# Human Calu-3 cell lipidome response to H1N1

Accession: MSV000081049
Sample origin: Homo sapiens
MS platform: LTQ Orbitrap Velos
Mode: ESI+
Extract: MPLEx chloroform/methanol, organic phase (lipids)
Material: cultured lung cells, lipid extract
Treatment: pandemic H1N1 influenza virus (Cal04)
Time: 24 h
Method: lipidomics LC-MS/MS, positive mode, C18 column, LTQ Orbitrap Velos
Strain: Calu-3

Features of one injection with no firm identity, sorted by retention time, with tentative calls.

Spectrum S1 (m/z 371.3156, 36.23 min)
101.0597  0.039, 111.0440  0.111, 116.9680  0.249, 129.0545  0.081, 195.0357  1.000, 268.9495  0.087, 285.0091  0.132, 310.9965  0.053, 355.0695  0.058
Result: Ion formula C22H43O4+; adduct and structure open. Much of the strong signal is not assigned to this ion.

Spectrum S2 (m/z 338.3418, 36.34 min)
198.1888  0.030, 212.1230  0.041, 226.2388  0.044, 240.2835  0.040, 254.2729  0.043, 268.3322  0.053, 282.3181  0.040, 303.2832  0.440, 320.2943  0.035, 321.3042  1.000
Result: Tentative composition C22H44NO+.

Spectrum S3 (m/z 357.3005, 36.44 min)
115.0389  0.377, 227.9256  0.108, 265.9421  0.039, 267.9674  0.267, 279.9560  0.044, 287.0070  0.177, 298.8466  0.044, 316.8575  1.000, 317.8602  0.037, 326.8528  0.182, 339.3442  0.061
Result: Tentative composition C21H41O4+. Much of the strong signal is not assigned to this ion.

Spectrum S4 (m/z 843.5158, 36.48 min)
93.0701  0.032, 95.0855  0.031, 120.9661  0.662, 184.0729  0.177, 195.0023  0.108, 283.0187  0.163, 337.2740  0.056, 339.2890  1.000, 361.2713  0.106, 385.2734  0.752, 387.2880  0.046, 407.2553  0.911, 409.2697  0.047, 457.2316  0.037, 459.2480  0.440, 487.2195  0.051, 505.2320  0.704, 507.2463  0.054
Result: Ion C46H77NaO10P+, likely [M+Na]+ of C46H77O10P; structure open. Likely class: Glycerophospholipids.
Peaks:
  184.0729 C9H12O4+•
  195.0023 C3H9NaO6P+
  283.0187 C6H13NaO9P+
  337.2740 C21H37O3+
  339.2890 C21H39O3+
  361.2713 C21H38NaO3+
  385.2734 C25H37O3+
  487.2195 C25H37NaO6P+
  507.2463 C25H41NaO7P+

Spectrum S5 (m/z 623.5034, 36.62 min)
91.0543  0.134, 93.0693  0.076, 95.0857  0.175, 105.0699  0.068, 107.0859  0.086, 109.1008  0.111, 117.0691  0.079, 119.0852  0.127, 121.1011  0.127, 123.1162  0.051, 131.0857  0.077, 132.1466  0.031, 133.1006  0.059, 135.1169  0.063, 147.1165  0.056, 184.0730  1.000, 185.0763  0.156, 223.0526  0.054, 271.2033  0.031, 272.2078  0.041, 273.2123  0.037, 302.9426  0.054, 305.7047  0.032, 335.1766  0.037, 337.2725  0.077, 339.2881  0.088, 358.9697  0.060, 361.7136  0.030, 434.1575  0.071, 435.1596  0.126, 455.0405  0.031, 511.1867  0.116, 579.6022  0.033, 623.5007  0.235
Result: Formula candidates: C41H67O4+ (77% of fragment height). Top candidate: [M+H]+ of C41H66O4. If C41H67O4+: peaks explained: 339.2881 C21H39O3+, 337.2725 C21H37O3+, 147.1165 C11H15+, 135.1169 C10H15+, 133.1006 C10H13+, 131.0857 C10H11+, 123.1162 C9H15+, 121.1011 C9H13+, 119.0852 C9H11+, 117.0691 C9H9+, 109.1008 C8H13+, 107.0859 C8H11+, 105.0699 C8H9+, 95.0857 C7H11+, 93.0693 C7H9+, 91.0543 C7H7+.

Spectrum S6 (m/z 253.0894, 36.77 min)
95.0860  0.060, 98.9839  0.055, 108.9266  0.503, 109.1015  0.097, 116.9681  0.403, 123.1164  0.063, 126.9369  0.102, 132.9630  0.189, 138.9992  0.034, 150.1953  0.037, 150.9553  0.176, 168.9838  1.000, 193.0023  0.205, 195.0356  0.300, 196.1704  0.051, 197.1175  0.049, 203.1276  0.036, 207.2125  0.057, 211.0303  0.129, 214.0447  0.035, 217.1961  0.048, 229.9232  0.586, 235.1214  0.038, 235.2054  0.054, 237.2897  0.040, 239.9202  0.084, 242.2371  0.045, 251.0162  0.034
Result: Small ions: 123.1164 C9H15+, 109.1015 C8H13+, 95.0860 C7H11+.

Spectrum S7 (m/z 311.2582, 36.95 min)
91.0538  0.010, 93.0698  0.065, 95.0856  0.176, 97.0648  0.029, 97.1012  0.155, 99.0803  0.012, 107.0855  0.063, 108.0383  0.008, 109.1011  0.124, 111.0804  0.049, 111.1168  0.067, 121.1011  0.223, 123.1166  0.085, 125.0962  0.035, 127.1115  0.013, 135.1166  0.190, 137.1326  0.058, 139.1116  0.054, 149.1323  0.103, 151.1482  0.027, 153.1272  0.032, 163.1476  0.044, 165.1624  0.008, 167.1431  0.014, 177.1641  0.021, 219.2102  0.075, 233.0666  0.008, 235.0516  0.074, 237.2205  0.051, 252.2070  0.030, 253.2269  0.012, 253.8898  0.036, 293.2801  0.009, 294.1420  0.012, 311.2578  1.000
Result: Ion formula C19H35O3+; adduct and structure open.
Peaks:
  91.0538 C7H7+
  93.0698 C7H9+
  95.0856 C7H11+
  97.0648 C6H9O+
  97.1012 C7H13+
  99.0803 C6H11O+
  107.0855 C8H11+
  109.1011 C8H13+
  111.0804 C7H11O+
  111.1168 C8H15+
  121.1011 C9H13+ (C10H22O3 lost)
  123.1166 C9H15+ (C10H20O3 lost)
  125.0962 C8H13O+ (C11H22O2 lost)
  127.1115 C8H15O+ (C11H20O2 lost)
  135.1166 C10H15+ (C9H20O3 lost)
  137.1326 C10H17+ (C9H18O3 lost)
  139.1116 C9H15O+ (C10H20O2 lost)
  149.1323 C11H17+ (C8H18O3 lost)
  151.1482 C11H19+ (C8H16O3 lost)
  153.1272 C10H17O+ (C9H18O2 lost)
  163.1476 C12H19+ (C7H16O3 lost)
  167.1431 C11H19O+ (C8H16O2 lost)
  177.1641 C13H21+ (C6H14O3 lost)
  219.2102 C16H27+ (C3H8O3 lost)
  237.2205 C16H29O+ (C3H6O2 lost)
  311.2578 precursor

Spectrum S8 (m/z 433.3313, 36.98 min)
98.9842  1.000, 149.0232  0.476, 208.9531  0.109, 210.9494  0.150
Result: Tentative composition C27H45O4+. Much of the strong signal is not assigned to this ion.

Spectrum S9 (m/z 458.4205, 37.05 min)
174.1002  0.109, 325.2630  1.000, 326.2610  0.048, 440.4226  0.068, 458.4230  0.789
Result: Ion formula C27H56NO4+; adduct and structure open. A better scan would help confirm this. Much of the strong signal is not assigned to this ion.

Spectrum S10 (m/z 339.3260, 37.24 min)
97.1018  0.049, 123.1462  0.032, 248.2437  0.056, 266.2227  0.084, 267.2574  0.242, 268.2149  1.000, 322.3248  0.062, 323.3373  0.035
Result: Ion formula C22H43O2+; adduct and structure open. A better scan would help confirm this. Much of the strong signal is not assigned to this ion.

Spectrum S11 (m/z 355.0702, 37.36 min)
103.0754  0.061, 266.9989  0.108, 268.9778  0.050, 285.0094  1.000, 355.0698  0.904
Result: Likely siloxane background ion.

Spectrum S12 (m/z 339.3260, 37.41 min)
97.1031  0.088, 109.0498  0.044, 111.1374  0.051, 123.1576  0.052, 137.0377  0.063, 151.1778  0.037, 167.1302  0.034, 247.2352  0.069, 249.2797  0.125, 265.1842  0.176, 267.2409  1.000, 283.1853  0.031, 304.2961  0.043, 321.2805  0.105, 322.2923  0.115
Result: Ion formula C22H43O2+; adduct and structure open. A better scan would help confirm this. Much of the strong signal is not assigned to this ion.

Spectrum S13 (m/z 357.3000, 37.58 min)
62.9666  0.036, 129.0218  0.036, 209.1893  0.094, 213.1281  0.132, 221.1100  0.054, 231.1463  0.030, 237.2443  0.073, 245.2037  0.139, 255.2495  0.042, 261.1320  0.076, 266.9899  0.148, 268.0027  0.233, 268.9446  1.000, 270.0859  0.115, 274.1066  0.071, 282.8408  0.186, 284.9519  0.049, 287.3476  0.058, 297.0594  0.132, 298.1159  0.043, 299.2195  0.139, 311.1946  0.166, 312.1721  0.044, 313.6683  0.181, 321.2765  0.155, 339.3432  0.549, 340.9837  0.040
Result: Tentative composition C21H41O4+. A better scan would help confirm this.

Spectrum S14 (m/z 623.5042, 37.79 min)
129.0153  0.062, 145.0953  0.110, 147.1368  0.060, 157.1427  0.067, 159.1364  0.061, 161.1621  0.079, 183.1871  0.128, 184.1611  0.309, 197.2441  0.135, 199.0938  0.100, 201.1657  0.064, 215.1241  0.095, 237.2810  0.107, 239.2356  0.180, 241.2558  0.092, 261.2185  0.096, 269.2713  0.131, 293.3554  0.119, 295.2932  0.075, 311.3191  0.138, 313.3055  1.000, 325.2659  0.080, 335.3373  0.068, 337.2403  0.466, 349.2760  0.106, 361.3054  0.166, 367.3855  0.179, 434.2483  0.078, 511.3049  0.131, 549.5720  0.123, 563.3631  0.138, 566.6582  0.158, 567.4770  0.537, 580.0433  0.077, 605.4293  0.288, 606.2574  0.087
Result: Ion formula C41H67O4+; adduct and structure open. A better scan would help confirm this.

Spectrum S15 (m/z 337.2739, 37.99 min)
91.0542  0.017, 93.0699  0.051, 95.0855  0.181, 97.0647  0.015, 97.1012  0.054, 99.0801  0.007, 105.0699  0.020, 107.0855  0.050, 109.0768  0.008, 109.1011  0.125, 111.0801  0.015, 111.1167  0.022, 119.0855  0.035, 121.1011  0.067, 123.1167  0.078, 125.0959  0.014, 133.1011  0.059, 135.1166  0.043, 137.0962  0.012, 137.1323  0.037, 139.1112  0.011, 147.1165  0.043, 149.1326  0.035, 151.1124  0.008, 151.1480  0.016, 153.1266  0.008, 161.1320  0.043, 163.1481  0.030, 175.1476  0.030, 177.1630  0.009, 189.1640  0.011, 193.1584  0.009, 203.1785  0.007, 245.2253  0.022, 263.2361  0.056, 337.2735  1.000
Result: Probably MG 18:2, C21H38O4, as [M+H-H2O]+.
Peaks:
  91.0542 C7H7+
  93.0699 C7H9+
  95.0855 C7H11+
  97.0647 C6H9O+
  97.1012 C7H13+
  105.0699 C8H9+
  107.0855 C8H11+
  109.1011 C8H13+
  111.0801 C7H11O+
  111.1167 C8H15+
  119.0855 C9H11+
  121.1011 C9H13+
  123.1167 C9H15+
  125.0959 C8H13O+
  133.1011 C10H13+
  135.1166 C10H15+
  137.0962 C9H13O+
  137.1323 C10H17+
  139.1112 C9H15O+ (C12H22O2 lost)
  147.1165 C11H15+ (C10H22O3 lost)
  149.1326 C11H17+ (C10H20O3 lost)
  151.1124 C10H15O+ (C11H22O2 lost)
  151.1480 C11H19+ (C10H18O3 lost)
  153.1266 C10H17O+ (C11H20O2 lost)
  161.1320 C12H17+ (C9H20O3 lost)
  163.1481 C12H19+ (C9H18O3 lost)
  175.1476 C13H19+ (C8H18O3 lost)
  177.1630 C13H21+ (C8H16O3 lost)
  189.1640 C14H21+ (C7H16O3 lost)
  193.1584 C13H21O+ (C8H16O2 lost)
  203.1785 C15H23+ (C6H14O3 lost)
  245.2253 C18H29+ (C3H8O3 lost)
  263.2361 C18H31O+ (C3H6O2 lost)
  337.2735 precursor

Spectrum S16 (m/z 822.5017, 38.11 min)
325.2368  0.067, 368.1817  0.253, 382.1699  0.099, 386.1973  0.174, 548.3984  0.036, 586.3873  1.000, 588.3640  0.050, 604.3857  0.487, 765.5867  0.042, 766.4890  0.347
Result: Ion C48H69N3NaO7+, likely [M+Na]+ of C48H69N3O7; structure open. A better scan would help confirm this.
Peaks:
  325.2368 C19H33O4+
  386.1973 C22H28NO5+
  604.3857 C38H51N3NaO2+
Structure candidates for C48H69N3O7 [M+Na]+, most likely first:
  CC(C)(C)c1cc(Cn2c(=O)n(Cc3cc(C(C)(C)C)c(O)c(C(C)(C)C)c3)c(=O)n(Cc3cc(C(C)(C)C)c(O)c(C(C)(C)CO)c3)c2=O)cc(C(C)(C)C)c1O (in silico): 0.05
  CC(C)(C)c1cc(Cn2c(=O)n(Cc3cc(C(C)(C)C)c(O)c(C(C)(C)C)c3)c(=O)n(C(O)c3cc(C(C)(C)C)c(O)c(C(C)(C)C)c3)c2=O)cc(C(C)(C)C)c1O (in silico): 0.03
  CC(C)(C)c1cc(Cn2c(=O)n(Cc3cc(C(C)(C)C)c(O)c(C(C)(C)C)c3)c(=O)n(Cc3cc(C(C)(C)C)c(O)c(C(C)(C)C)c3O)c2=O)cc(C(C)(C)C)c1O (in silico): 0.03
  something else: 0.89
